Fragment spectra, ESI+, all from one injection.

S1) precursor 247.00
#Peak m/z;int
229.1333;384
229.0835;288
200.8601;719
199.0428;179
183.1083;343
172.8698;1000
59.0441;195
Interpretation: Likely inorganic or metal-containing ion. This scan alone may not settle the call. Retention 392 s.

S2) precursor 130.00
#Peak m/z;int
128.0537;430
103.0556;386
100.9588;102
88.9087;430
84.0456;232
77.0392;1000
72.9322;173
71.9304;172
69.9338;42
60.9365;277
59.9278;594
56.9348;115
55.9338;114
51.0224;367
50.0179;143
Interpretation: Likely inorganic or metal-containing ion. This scan alone may not settle the call. Retention 391 s.

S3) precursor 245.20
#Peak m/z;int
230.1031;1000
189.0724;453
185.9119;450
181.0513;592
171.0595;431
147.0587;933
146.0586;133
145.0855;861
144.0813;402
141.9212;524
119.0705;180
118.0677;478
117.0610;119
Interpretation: Likely inorganic or metal-containing ion. This scan alone may not settle the call. Retention 392 s.

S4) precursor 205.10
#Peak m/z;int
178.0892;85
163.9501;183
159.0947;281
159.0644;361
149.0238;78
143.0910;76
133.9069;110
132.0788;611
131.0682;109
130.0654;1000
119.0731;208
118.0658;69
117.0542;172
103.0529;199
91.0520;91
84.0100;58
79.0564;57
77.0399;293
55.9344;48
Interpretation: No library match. No confident formula. Retention 394 s.

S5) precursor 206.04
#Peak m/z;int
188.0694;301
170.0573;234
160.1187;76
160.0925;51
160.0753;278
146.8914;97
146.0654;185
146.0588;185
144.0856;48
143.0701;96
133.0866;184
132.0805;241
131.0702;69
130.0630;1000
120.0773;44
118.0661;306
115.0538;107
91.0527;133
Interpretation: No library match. No confident formula. Retention 393 s.

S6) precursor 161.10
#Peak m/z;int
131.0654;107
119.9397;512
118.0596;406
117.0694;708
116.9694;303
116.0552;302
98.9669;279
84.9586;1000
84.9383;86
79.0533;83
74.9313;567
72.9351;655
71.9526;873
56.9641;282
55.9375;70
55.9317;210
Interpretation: Likely inorganic or metal-containing ion. This scan alone may not settle the call. Retention 393 s.

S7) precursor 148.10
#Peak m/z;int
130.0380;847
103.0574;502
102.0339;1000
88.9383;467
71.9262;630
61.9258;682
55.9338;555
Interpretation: Likely inorganic or metal-containing ion. This scan alone may not settle the call. Retention 393 s.

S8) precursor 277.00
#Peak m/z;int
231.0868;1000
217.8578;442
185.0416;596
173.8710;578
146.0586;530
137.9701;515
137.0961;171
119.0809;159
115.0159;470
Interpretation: Likely inorganic or metal-containing ion. This scan alone may not settle the call. Retention 391 s.

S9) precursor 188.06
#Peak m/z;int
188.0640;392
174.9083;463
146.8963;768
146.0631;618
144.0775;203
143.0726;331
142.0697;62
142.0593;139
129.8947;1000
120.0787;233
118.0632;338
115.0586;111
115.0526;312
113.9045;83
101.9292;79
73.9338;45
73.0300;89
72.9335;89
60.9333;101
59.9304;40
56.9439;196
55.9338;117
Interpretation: Likely inorganic or metal-containing ion. This scan alone may not settle the call. Retention 392 s.

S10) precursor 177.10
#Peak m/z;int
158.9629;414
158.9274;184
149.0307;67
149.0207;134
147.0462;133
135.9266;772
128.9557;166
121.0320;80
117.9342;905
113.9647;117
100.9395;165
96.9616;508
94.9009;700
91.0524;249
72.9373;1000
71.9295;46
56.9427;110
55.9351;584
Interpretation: Likely inorganic or metal-containing ion. This scan alone may not settle the call. Retention 391 s.

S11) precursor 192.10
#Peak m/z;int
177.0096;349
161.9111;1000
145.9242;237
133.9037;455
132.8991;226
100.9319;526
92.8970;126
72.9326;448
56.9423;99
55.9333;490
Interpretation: Likely inorganic or metal-containing ion. This scan alone may not settle the call. Retention 393 s.

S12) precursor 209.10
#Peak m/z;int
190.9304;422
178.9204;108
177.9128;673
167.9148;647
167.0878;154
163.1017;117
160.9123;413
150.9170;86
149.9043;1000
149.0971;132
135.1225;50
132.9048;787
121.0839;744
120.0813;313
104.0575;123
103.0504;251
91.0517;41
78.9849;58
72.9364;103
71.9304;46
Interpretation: Likely inorganic or metal-containing ion. This scan alone may not settle the call. The spectrum may be mixed. Retention 394 s.

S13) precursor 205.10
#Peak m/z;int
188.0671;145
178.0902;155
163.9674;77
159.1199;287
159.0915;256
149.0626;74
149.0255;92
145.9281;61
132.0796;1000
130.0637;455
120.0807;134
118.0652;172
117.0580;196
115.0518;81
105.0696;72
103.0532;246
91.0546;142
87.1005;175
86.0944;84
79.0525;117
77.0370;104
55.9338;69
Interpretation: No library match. No confident formula. Retention 391 s.

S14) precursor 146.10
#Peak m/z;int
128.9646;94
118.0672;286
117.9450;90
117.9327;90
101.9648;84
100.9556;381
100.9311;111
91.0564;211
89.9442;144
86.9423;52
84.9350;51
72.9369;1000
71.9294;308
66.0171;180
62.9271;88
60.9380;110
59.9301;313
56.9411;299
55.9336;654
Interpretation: Likely inorganic or metal-containing ion. Retention 393 s.

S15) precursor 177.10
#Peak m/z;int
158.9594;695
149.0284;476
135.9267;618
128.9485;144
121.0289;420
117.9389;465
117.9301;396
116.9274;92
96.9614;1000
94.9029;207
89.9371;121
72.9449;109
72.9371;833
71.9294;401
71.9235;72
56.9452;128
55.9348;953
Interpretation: Likely inorganic or metal-containing ion. This scan alone may not settle the call. Retention 393 s.

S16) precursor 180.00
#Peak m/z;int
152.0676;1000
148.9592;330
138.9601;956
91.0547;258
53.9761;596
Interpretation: Likely inorganic or metal-containing ion. This scan alone may not settle the call. The spectrum may be mixed. Retention 394 s.

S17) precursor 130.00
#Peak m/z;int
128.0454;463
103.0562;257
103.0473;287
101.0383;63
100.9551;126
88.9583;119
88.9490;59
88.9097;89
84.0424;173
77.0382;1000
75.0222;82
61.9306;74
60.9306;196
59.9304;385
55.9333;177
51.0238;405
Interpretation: Likely inorganic or metal-containing ion. This scan alone may not settle the call. Retention 394 s.

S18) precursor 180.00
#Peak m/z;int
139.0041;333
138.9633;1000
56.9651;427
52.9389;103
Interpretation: Likely inorganic or metal-containing ion. This scan alone may not settle the call. Retention 392 s.

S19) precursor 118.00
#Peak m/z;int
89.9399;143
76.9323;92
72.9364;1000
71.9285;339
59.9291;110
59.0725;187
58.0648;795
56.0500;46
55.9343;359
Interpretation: Likely inorganic or metal-containing ion. Retention 391 s.

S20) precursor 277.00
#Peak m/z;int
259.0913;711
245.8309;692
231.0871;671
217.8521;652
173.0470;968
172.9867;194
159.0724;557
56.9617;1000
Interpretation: Likely inorganic or metal-containing ion. This scan alone may not settle the call. Retention 394 s.

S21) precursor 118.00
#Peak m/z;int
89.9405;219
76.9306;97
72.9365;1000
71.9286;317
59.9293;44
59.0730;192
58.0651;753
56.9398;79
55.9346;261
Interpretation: Likely inorganic or metal-containing ion. Retention 394 s.

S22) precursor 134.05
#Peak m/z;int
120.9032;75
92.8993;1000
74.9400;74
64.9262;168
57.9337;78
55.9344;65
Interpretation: Likely inorganic or metal-containing ion. Retention 393 s.

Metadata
Source: Mus musculus
Acquired on: ABI Sciex 5600 TripleTOF
Preparation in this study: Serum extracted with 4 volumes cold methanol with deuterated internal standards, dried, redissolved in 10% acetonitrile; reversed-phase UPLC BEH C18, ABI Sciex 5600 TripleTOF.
Material: serum
Genotype: wild type
Treatment: untreated control
Run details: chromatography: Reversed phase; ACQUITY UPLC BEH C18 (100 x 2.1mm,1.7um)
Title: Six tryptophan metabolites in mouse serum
